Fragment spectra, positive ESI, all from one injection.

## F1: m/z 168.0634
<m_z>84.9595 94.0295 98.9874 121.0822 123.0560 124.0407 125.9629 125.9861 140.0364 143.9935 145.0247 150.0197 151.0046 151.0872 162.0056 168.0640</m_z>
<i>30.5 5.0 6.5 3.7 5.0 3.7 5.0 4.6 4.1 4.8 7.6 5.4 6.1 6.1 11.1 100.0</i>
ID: No confident formula. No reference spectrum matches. Retention time: 0.6 min.

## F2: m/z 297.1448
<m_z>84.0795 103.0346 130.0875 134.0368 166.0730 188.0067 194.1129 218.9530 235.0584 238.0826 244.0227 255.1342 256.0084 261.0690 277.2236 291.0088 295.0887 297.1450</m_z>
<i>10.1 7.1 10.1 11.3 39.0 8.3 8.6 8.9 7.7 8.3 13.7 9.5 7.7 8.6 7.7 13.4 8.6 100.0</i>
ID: Neutral losses: C2H2O to 255.1342. No confident formula. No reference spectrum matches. Retention time: 0.7 min.

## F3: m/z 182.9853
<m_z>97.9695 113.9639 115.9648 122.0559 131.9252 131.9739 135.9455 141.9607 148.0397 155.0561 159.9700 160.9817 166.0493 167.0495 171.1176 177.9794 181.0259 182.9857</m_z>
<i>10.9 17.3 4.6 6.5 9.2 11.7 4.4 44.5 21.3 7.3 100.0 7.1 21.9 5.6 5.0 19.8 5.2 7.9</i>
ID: Reads as inorganic or metal-containing ion. Confidence 0.80. Retention time: 0.7 min.

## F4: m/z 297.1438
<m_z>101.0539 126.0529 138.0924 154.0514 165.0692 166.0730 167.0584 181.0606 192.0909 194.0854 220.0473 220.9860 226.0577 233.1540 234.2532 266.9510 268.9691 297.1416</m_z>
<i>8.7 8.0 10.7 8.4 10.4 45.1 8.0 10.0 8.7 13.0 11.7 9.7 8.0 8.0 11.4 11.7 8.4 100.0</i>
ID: Tentative formulas, best first: C14H21N2O5+ (53% of fragment height). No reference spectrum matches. Retention time: 0.7 min.

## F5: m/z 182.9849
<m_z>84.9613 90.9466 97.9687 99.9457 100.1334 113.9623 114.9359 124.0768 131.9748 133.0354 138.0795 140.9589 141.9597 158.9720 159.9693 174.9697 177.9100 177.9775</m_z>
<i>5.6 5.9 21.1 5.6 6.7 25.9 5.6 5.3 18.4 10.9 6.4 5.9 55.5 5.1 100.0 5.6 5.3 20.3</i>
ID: Reads as inorganic or metal-containing ion. Confidence 0.80. Retention time: 0.7 min.

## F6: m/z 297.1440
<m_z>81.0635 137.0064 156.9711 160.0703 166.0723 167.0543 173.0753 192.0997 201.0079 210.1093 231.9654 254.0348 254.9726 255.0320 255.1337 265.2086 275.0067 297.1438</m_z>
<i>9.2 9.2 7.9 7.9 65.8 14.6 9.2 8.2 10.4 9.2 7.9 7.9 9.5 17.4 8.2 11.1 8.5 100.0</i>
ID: Neutral losses: C2H2O to 255.1337. Tentative formulas, best first: C14H21N2O5+ (29% of fragment height). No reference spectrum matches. Retention time: 0.7 min.

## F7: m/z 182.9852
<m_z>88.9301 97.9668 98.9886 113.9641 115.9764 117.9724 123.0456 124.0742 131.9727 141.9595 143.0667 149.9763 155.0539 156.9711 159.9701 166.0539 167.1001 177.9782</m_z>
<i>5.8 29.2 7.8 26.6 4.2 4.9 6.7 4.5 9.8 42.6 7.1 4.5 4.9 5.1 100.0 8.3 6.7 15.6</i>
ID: Reads as inorganic or metal-containing ion. Confidence 0.80. Retention time: 0.7 min.

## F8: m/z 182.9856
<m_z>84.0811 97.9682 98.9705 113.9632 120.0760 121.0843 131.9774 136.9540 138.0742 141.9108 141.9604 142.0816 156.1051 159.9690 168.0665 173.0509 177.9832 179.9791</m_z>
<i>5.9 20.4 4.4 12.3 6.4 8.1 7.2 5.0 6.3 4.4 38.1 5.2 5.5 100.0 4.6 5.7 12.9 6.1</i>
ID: Reads as inorganic or metal-containing ion. Confidence 0.80. Retention time: 0.7 min.

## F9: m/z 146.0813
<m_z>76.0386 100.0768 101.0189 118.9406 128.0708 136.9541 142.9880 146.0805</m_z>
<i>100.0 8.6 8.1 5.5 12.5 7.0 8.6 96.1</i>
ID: Ion C6H12NO3+, likely [M+H]+ of C6H11NO3; structure open. A better scan would help confirm this. Confidence 0.79. Retention time: 0.8 min.
Peaks:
146.0805 = precursor
128.0708 = C6H10NO2+ (loss of H2O)
100.0768 = C5H10NO+ (loss of CH2O2)
76.0386 = C2H6NO2+ (loss of C4H6O)

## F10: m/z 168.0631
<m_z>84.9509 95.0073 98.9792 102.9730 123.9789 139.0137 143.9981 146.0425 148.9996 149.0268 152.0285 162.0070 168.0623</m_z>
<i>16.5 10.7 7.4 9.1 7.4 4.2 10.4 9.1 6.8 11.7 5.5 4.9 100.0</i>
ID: The ion is C6H11NNaO3+. This ion alone may not settle the call. Retention time: 0.8 min.

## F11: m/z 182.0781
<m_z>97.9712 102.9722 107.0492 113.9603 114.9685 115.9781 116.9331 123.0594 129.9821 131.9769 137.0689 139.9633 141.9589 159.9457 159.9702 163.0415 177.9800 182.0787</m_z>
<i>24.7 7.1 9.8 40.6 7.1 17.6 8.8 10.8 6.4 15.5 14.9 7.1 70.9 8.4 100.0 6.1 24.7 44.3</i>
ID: Reads as inorganic or metal-containing ion. Confidence 0.80. Retention time: 0.8 min.

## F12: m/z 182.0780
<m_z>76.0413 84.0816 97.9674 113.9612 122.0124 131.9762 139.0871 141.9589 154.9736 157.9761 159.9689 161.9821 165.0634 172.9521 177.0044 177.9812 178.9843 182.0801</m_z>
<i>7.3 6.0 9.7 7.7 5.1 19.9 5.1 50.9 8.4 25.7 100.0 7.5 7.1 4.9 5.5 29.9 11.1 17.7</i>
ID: Reads as inorganic or metal-containing ion. Confidence 0.80. Retention time: 0.9 min.

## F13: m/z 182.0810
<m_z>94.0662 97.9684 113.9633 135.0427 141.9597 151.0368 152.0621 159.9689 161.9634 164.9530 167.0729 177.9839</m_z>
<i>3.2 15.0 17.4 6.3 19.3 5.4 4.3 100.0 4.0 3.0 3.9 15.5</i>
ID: Best ion formula, uncertain: C9H12NO3+. A better scan would help confirm this. Much of the strong signal is not assigned to this ion. Retention time: 0.9 min.

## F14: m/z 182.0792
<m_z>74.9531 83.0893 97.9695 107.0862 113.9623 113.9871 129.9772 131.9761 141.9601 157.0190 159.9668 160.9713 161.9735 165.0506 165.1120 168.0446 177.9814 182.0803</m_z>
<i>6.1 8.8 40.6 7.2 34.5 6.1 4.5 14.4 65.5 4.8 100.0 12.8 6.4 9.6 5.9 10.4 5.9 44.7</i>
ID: Reads as inorganic or metal-containing ion. Confidence 0.80. Retention time: 0.9 min.

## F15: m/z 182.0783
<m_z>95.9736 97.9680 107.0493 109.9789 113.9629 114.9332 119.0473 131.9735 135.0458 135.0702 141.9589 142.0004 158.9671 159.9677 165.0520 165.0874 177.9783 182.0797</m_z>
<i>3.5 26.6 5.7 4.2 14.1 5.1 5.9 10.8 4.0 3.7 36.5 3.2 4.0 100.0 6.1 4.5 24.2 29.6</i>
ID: Reads as inorganic or metal-containing ion. Confidence 0.80. Retention time: 0.9 min.

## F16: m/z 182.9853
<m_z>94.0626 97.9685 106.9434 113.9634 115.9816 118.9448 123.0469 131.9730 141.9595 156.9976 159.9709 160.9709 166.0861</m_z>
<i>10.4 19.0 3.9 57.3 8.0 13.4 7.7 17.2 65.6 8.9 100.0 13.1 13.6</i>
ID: Reads as inorganic or metal-containing ion. Confidence 0.80. Retention time: 1.1 min.

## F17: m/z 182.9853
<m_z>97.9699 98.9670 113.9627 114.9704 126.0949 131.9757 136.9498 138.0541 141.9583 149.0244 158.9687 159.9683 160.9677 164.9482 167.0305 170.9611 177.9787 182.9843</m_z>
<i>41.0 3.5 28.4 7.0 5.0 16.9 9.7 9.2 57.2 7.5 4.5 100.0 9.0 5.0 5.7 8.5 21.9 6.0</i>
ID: Reads as inorganic or metal-containing ion. Confidence 0.80. Retention time: 1.1 min.

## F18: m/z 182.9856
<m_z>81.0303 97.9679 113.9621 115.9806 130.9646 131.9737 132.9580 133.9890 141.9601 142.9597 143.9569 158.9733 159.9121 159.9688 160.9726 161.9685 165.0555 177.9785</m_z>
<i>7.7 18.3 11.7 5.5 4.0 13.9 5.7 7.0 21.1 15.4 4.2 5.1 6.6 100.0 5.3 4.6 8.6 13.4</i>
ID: Reads as inorganic or metal-containing ion. Confidence 0.80. Retention time: 1.1 min.

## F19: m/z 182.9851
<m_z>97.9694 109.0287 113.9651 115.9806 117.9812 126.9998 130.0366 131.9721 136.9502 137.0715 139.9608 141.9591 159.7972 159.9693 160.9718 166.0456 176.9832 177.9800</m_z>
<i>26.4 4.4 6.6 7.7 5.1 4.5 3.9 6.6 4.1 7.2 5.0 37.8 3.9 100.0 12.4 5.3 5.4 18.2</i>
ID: Reads as inorganic or metal-containing ion. Confidence 0.80. Retention time: 1.2 min.

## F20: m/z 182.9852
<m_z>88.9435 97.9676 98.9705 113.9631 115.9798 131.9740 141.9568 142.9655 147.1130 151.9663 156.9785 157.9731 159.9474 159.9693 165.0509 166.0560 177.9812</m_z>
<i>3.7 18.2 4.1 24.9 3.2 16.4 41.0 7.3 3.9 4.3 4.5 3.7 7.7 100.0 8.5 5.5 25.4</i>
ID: Reads as inorganic or metal-containing ion. Confidence 0.80. Retention time: 1.2 min.

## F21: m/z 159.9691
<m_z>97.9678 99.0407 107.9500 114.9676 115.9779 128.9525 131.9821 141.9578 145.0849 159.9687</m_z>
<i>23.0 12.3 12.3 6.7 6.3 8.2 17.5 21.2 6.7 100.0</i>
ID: Best ion formula, uncertain: C4H2NO4S+. A better scan would help confirm this. Retention time: 1.2 min.

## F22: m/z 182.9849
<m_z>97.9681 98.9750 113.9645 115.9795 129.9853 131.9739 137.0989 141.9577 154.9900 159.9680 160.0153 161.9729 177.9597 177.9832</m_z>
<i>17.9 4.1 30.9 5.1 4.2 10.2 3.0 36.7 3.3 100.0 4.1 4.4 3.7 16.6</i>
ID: Reads as inorganic or metal-containing ion. Confidence 0.80. Retention time: 1.3 min.

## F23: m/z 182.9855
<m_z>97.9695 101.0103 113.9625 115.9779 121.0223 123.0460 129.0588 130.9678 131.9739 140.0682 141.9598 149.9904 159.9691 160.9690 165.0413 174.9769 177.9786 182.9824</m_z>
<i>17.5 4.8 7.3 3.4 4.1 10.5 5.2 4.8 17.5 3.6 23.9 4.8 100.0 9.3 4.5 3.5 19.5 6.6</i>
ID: Reads as inorganic or metal-containing ion. Confidence 0.80. Retention time: 1.3 min.

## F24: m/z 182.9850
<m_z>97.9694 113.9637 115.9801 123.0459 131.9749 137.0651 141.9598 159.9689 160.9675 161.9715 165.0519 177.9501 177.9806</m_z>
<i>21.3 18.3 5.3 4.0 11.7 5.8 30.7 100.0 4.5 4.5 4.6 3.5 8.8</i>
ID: Reads as inorganic or metal-containing ion. Confidence 0.80. Retention time: 1.3 min.

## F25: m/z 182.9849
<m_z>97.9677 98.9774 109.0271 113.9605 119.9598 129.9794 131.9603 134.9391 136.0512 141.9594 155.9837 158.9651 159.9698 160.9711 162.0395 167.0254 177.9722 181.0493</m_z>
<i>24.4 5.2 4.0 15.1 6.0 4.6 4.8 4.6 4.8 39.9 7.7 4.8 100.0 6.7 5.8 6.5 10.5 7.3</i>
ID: Reads as inorganic or metal-containing ion. Confidence 0.80. Retention time: 1.5 min.

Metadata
Mass spectrometer: maXis
Sample: run type: pooled QC
Title: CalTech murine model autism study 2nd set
